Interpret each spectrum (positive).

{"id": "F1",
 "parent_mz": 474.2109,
 "ions": [[141.0538, 5, "C5H7N3O2+•"], [179.0839, 7], [207.0917, 34, "C14H11N2+"], [246.0996, 6], [272.1358, 4, "C10H18N5O4+"], [285.1410, 6, "C20H17N2+"], [300.1499, 23], [313.1341, 3, "C21H17N2O+"], [328.1576, 15, "C20H18N5+"], [346.1600, 5], [446.2128, 10], [447.2225, 4], [456.2009, 10, "C24H27N5NaO3+ (loss of H2O)"], [474.2136, 100, "precursor"]]}
Annotation: Tentatively Valeryl-4-hydroxyvalsartan, CC(O)CCC(=O)N(Cc1ccc(-c2ccccc2-c2nn[nH]n2)cc1)C(C(=O)O)C(C)C (C24H29N5O4, [M+Na]+). Likely class: Carboxylic acids and derivatives. Estimated probability 0.69. RT = 4.2 min.
Chance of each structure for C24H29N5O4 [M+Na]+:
  Valeryl-4-hydroxyvalsartan, CC(O)CCC(=O)N(Cc1ccc(-c2ccccc2-c2nn[nH]n2)cc1)C(C(=O)O)C(C)C (69%)
  something else (31%)

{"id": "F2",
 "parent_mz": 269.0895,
 "ions": [[83.0836, 6], [100.9576, 6], [120.0353, 8], [128.9915, 6], [133.0492, 6, "C5H9O4+"], [136.0640, 12, "C7H8N2O+•"], [137.0460, 100, "C5H5N4O+"], [140.0166, 14], [166.0382, 11, "C7H6N2O3+•"], [182.0258, 6], [208.0470, 10], [242.8982, 6], [245.1833, 8], [254.0112, 6]]}
Annotation: Ion C10H13N4O5+, likely [M+H]+ of C10H12N4O5; structure open. Estimated probability 0.84. RT = 0.9 min.
Chance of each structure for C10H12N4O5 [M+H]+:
  Allopurinol riboside, OCC1OC(n2ncc3c(O)ncnc32)C(O)C1O (26%)
  something else (74%)

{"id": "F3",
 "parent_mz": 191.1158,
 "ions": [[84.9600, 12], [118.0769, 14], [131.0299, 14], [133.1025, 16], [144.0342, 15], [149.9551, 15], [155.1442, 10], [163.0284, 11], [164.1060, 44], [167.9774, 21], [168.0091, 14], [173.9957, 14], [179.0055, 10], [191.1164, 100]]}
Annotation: Neutral losses: HCN to 164.1060. RT = 2.5 min

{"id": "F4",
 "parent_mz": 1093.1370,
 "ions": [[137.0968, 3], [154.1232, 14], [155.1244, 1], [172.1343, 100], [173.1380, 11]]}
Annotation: Fragments with one fitting formula: 172.1343 C9H18NO2+, 154.1232 C9H16NO+. RT = 1.6 min

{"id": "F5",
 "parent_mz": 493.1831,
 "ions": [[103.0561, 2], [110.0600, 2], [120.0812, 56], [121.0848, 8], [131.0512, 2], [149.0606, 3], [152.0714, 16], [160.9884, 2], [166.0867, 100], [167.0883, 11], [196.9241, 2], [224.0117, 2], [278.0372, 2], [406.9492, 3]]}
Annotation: Fragments with one fitting formula: 152.0714 C8H10NO2+, 120.0812 C8H10N+. RT = 1.2 min

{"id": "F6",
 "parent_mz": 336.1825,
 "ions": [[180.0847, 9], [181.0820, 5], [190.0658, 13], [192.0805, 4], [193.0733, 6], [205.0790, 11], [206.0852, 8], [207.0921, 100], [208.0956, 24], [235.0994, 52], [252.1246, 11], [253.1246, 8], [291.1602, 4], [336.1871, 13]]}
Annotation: Unknown. RT = 4.5 min

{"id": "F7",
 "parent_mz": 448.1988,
 "ions": [[153.0704, 10, "C12H9+"], [180.0807, 21, "C13H10N+"], [190.0647, 29], [192.0727, 4], [205.0756, 11, "C14H9N2+"], [206.0833, 13], [207.0928, 100, "C14H11N2+"], [208.0974, 8], [235.1002, 60, "C16H13NO+•"], [236.0978, 4], [306.1731, 17, "C18H20N5+"], [352.1749, 17], [434.2128, 8], [448.1993, 7, "precursor"]]}
Annotation: Ion formula probably C24H26N5O4+. Estimated probability 0.53. RT = 4.2 min

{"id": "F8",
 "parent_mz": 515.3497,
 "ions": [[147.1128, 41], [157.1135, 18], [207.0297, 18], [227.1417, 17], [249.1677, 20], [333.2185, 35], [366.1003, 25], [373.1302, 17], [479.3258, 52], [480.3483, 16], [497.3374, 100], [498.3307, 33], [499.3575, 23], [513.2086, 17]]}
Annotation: Ion formula probably C30H47N2O5+. RT = 4.1 min

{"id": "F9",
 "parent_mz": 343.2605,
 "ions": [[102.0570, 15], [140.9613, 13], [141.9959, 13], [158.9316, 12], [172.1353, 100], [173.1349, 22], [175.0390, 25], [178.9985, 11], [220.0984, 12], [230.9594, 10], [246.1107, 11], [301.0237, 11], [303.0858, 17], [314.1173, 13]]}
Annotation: Ion formula probably C18H35N2O4+. Much of the strong signal is not assigned to this ion. RT = 1.7 min

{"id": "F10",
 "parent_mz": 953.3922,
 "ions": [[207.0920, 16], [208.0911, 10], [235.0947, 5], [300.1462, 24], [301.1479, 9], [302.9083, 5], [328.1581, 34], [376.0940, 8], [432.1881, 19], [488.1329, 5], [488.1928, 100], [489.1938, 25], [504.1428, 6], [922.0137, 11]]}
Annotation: Ion formula probably C48H54N10NaO10+. This ion alone may not settle the call. Estimated probability 0.58. RT = 4.2 min

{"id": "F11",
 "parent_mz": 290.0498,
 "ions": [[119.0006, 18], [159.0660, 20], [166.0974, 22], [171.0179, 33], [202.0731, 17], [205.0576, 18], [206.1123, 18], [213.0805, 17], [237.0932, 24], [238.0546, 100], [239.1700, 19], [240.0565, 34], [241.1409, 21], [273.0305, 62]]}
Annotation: Unassigned. RT = 3.5 min

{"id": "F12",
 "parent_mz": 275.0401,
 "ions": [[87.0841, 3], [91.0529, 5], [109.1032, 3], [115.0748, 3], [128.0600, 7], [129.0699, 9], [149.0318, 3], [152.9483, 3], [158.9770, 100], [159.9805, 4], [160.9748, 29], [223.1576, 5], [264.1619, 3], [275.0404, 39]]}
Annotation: Tentative formulas, best first: C10H11O9+, score 0.20. RT = 4.6 min

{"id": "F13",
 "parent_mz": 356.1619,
 "ions": [[108.0452, 4], [118.0672, 8], [132.0806, 3], [144.0801, 5], [146.0606, 34, "C9H8NO+"], [159.0921, 3], [170.0614, 3], [182.0814, 12, "C9H12NO3+"], [183.0853, 2], [188.0712, 100, "C11H10NO2+"], [189.0759, 9], [205.0987, 87, "C11H13N2O2+"], [206.1022, 11], [207.1115, 3]]}
Annotation: Ion formula probably C19H22N3O4+. Estimated probability 0.77. RT = 1.5 min.
Chance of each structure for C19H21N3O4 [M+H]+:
  Cc1noc(C)c1CCC(=O)NC(Cc1c[nH]c2ccccc12)C(=O)O (20%)
  Cc1ncc(CO)c(CNC(Cc2c[nH]c3ccccc23)C(=O)O)c1O (4%)
  something else (76%)

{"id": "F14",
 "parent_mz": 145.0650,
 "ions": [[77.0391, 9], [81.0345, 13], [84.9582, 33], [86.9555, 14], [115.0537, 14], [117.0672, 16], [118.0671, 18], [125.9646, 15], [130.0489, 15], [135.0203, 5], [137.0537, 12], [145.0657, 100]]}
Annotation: Ion C10H9O+, likely [M+H]+ of C10H8O; structure open. RT = 2.6 min

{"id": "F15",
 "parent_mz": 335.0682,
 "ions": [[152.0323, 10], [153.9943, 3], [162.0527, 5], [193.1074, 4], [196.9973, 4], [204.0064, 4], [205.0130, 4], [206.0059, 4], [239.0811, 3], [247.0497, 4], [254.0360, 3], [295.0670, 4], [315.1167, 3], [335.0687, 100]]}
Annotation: Ion formula probably C13H16N2NaO5S+. This ion alone may not settle the call. RT = 1.8 min

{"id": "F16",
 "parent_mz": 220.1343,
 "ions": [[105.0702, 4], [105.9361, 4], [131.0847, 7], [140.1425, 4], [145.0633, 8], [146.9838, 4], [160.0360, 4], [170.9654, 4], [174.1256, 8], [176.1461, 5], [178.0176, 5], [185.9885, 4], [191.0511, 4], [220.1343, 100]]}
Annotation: Ion formula probably C13H18NO2+. RT = 1.7 min

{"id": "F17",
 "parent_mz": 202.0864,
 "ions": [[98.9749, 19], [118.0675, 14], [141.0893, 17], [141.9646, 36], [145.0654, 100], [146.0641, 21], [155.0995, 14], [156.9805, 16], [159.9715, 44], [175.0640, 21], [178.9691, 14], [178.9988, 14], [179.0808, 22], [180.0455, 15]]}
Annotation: [M+H]+ of C12H11NO2; a weak lead is CNC(=O)Oc1cccc2ccccc12 or something close to it. Much of the strong signal is not assigned to this ion. RT = 1.7 min

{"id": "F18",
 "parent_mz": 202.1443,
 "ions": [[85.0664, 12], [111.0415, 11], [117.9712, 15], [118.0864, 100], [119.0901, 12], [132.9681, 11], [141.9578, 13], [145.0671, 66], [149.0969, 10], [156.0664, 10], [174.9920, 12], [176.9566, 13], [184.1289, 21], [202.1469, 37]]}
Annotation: Ion C10H20NO3+, likely [M+H]+ of C10H19NO3; structure open. Much of the strong signal is not assigned to this ion. RT = 2.8 min

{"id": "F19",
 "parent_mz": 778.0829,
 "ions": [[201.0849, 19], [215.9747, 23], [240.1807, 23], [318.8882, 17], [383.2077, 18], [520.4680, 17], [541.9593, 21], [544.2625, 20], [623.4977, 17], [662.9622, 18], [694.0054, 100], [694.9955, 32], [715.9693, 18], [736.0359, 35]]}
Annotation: Neutral losses: C3H6 to 736.0359. RT = 4.0 min

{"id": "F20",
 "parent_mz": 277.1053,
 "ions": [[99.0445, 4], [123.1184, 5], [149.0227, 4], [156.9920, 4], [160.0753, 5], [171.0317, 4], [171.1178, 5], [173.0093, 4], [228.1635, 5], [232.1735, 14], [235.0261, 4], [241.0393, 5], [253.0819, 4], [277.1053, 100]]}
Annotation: Fragments with one fitting formula: 173.0093 C6H5O6+, 99.0445 C5H7O2+. RT = 3.4 min

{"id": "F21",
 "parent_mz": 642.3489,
 "ions": [[161.1371, 17], [227.1447, 20, "C16H19O+"], [319.2460, 17], [337.2522, 45, "C24H33O+"], [338.2592, 13], [412.2856, 100, "C26H38NO3+"], [413.2870, 19], [428.2831, 18, "C26H38NO4+"], [429.2887, 13, "C26H39NO4+•"], [430.3002, 48], [431.3019, 19], [448.3122, 44], [466.3221, 44], [467.3231, 14]]}
Annotation: [M+H]+ of C32H51NO12; a weak lead is CC(CCC(=O)NCC(=O)O)C1CCC2C3C(O)CC4CC(OC5OC(C(=O)O)C(O)C(O)C5O)CCC4(C)C3CC(O)C12C or something close to it. Likely class: Steroids and steroid derivatives. Estimated probability 0.52. RT = 3.4 min.
Chance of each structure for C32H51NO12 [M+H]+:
  CC(CCC(=O)NCC(=O)O)C1CCC2C3C(O)CC4CC(OC5OC(C(=O)O)C(O)C(O)C5O)CCC4(C)C3CC(O)C12C (17%)
  CC(CCC(=O)NCC(=O)O)C1CCC2C3CCC4CC(OC5OC(C(=O)O)C(O)C(O)C5O)CC(O)C4(C)C3CC(O)C12C (8%)
  something else (75%)

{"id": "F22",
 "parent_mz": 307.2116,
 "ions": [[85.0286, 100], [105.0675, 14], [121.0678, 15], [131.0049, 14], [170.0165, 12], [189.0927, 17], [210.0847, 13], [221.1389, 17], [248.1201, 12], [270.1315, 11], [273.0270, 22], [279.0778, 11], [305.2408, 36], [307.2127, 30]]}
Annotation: Fragments with one fitting formula: 85.0286 C4H5O2+. RT = 3.5 min

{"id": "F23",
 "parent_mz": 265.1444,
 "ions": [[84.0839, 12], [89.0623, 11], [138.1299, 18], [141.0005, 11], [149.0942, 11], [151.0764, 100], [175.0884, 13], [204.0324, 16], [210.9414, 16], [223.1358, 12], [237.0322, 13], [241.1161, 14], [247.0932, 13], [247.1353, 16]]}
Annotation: [M+H]+ of C15H20O4; a weak lead is Gamma-CEHC, Cc1c(O)cc2c(c1C)OC(C)(CCC(=O)O)CC2 or something close to it. Much of the strong signal is not assigned to this ion. RT = 3.3 min

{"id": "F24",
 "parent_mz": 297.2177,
 "ions": [[97.0656, 16, "C6H9O+"], [121.0638, 21], [178.1230, 22, "C11H16NO+"], [195.1493, 90, "C11H19N2O+"], [196.1576, 19], [211.1333, 19, "C12H19O3+ (loss of C4H10N2)"], [231.9294, 33], [239.0248, 17], [241.0342, 18], [246.0985, 22], [252.0082, 15], [257.2432, 15], [279.2085, 100, "C16H27N2O2+ (loss of H2O)"], [280.2149, 18, "C16H28N2O2+•"]]}
Annotation: Ion formula probably C16H29N2O3+. Estimated probability 0.53. RT = 4.6 min

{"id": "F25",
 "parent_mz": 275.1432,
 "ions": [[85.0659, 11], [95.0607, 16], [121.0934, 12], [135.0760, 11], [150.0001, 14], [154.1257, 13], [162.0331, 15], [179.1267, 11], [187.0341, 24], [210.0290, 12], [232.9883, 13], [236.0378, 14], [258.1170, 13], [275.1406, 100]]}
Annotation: Neutral losses: NH3 to 258.1170. Fragments with one fitting formula: 95.0607 C5H7N2+, 85.0659 C5H9O+. RT = 2.0 min

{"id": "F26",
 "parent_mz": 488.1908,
 "ions": [[130.0992, 4], [179.0837, 5], [205.0725, 4, "C9H9N4O2+"], [207.0944, 15], [285.1333, 4, "C13H18N4NaO2+"], [300.1473, 15], [301.1537, 8, "C15H22N2NaO3+"], [314.1790, 4, "C22H22N2+•"], [318.1555, 6], [328.1545, 17], [329.1553, 4], [432.1893, 21, "C23H27N3NaO4+ (loss of CN2O)"], [433.1906, 5], [488.1916, 100, "precursor"]]}
Annotation: Ion formula probably C24H27N5NaO5+. This ion alone may not settle the call. Estimated probability 0.64. RT = 4.2 min

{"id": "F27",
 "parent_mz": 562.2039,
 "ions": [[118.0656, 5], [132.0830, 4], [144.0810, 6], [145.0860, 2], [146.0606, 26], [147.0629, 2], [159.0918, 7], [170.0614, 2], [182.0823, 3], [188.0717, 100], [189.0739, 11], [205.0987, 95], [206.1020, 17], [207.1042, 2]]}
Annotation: Fragments with one fitting formula: 159.0918 C10H11N2+, 144.0810 C10H10N+, 118.0656 C8H8N+. RT = 1.5 min

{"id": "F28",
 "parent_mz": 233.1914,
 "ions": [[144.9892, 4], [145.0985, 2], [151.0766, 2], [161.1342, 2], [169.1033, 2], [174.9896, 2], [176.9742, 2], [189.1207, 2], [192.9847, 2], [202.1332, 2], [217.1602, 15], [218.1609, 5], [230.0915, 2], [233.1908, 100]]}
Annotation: Ion formula probably C16H25O+. A better scan would help confirm this. RT = 4.3 min

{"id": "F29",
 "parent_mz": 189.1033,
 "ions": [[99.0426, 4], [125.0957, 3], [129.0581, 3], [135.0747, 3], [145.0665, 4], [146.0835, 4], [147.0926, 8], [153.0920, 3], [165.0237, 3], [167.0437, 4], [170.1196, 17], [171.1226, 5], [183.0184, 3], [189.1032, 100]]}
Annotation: Neutral losses: C2H2O to 147.0926. Fragments with one fitting formula: 147.0926 C9H11N2+. RT = 2.3 min

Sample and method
Species: Homo sapiens
Acquired on: maXis 4G
Preparation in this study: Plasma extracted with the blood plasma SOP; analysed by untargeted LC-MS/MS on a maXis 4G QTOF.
Clinical group: liver cirrhosis
Material: blood plasma
Dataset: Nobel twin study blood plasma
